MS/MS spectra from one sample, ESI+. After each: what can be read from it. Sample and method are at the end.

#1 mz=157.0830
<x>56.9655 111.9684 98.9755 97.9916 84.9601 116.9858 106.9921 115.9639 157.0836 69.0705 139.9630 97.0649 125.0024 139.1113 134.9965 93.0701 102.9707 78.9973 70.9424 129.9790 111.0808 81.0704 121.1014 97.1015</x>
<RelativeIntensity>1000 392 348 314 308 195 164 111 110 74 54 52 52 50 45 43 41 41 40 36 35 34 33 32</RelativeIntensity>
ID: Ion formula probably C6H14NaO3+. This scan alone may not settle the call. Some main peaks are unassigned, so the spectrum may be mixed. Observed at 1.1 min.

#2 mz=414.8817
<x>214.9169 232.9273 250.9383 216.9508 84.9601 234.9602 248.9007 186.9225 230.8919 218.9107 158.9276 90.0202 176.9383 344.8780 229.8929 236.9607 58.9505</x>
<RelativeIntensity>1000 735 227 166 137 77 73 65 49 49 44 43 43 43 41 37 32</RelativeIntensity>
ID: Likely inorganic or metal-containing ion. Observed at 1.1 min.

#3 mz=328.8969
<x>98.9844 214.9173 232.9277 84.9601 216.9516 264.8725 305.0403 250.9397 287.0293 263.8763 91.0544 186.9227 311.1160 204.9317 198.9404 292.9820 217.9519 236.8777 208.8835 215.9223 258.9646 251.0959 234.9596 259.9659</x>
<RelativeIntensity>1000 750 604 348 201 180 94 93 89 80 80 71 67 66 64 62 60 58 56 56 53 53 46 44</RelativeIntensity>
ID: Likely inorganic or metal-containing ion. Observed at 1.1 min.

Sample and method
Organisms in the study include: Bacteria, Fungi
MS platform: Q Exactive Plus
Setting: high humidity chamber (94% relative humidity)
Material: building material coupon swab
Title: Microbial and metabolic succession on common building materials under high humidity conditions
Tags: metabolomics, built environment
Accession: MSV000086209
